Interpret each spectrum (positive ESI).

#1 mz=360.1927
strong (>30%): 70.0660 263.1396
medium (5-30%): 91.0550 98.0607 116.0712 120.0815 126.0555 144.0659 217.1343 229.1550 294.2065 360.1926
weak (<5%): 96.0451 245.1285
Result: Tentatively Pro-Pro-Phe, O=C(O)C(Cc1ccccc1)NC(=O)C1CCCN1C(=O)C1CCCN1 or a related isomer (C19H25N3O4, [M+H]+). Likely class: Polypeptides. Elutes at 782 s.
Peak formulas, by exact mass: 70.0660 C4H8N+ | 91.0550 C7H7+ | 96.0451 C5H6NO+ | 98.0607 C5H8NO+ | 116.0712 C5H10NO2+ | 120.0815 C8H10N+ | 126.0555 C6H8NO2+ | 144.0659 C6H10NO3+ | 217.1343 C13H17N2O+ | 229.1550 C11H21N2O3+ | 245.1285 C14H17N2O2+ | 263.1396 C14H19N2O3+ loss of C5H7NO | 360.1926 C19H26N3O4+ (precursor)
Ranked candidates for C19H25N3O4 [M+H]+: Pro-Pro-Phe, O=C(O)C(Cc1ccccc1)NC(=O)C1CCCN1C(=O)C1CCCN1 41% | something else 59%

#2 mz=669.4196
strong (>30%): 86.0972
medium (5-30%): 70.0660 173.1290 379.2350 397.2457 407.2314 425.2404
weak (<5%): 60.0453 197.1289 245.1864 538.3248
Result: Small ions: 173.1290 C8H17N2O2+, 86.0972 C5H12N+. Ranked ion formulas (unconfirmed): C32H57N6O9+, score 0.17. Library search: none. Elutes at 796 s.

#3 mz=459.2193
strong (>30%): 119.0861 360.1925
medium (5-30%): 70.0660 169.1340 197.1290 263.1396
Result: Small ions: 169.1340 C9H17N2O+, 119.0861 C9H11+. No formula scored well. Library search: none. Elutes at 797 s.

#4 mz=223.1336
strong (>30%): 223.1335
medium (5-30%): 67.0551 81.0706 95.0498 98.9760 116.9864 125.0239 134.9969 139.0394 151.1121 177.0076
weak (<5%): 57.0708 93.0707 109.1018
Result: Best ion formula, uncertain: C13H19O3+. Elutes at 799 s.
Peak formulas, by exact mass: 57.0708 C4H9+ | 67.0551 C5H7+ | 81.0706 C6H9+ | 93.0707 C7H9+ | 95.0498 C6H7O+ | 109.1018 C8H13+ | 125.0239 C6H5O3+ loss of C7H14 | 139.0394 C7H7O3+ loss of C6H12 | 151.1121 C10H15O+ loss of C3H4O2 | 223.1335 C13H19O3+ (precursor)

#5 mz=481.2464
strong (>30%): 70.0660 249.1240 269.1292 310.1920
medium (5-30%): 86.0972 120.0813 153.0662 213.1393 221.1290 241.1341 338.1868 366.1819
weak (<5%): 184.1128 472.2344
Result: Likely formula C26H32N4O5 ([M+H]+, ion C26H33N4O5+). Likely class: Carboxylic acids and derivatives. Elutes at 807 s.
Peak formulas, by exact mass: 70.0660 C4H8N+ | 86.0972 C5H12N+ | 120.0813 C8H10N+ | 153.0662 C7H9N2O2+ | 184.1128 C13H14N+ | 213.1393 C14H17N2+ | 221.1290 C12H17N2O2+ | 241.1341 C15H17N2O+ | 249.1240 C13H17N2O3+ | 269.1292 C16H17N2O2+ | 310.1920 C19H24N3O+ | 338.1868 C20H24N3O2+ | 366.1819 C21H24N3O3+

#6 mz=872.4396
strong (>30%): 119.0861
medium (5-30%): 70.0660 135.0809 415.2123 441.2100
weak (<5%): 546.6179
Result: Small ions: 135.0809 C9H11O+, 119.0861 C9H11+. No formula scored well. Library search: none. Elutes at 822 s.

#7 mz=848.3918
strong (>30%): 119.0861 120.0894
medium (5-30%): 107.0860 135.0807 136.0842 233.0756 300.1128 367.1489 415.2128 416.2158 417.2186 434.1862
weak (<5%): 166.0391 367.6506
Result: Small ions: 135.0807 C9H11O+, 119.0861 C9H11+, 107.0860 C8H11+. No formula scored well. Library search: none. Elutes at 822 s.

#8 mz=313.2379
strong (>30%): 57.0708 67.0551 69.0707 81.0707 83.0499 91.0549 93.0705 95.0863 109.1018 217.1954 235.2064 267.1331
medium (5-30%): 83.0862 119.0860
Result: Likely formula C18H32O4 ([M+H]+, ion C18H33O4+). Elutes at 825 s.
Peak formulas, by exact mass: 57.0708 C4H9+ | 67.0551 C5H7+ | 69.0707 C5H9+ | 81.0707 C6H9+ | 83.0499 C5H7O+ | 83.0862 C6H11+ | 91.0549 C7H7+ | 93.0705 C7H9+ | 95.0863 C7H11+ | 109.1018 C8H13+ | 119.0860 C9H11+ | 217.1954 C16H25+ loss of C2H8O4 | 235.2064 C16H27O+ loss of C2H6O3
Ranked candidates for C18H32O4 [M+H]+: CCCCCCCCCC(O)CC1CC2CC(CC(=O)O2)O1 (in silico) 7% | CCCCCCCCCCCCC1OC2CC(=O)OC2C1O 5% | something else 88%

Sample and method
Species: Pseudomonas fluorescens
Acquired on: Q Exactive
Preparation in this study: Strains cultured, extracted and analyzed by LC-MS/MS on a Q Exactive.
Sample metadata: strain: Pf3
Study: Tiny Earth JGI strains Batch 1
Tags: Tiny Earth, JGI, Antibiotic Discovery
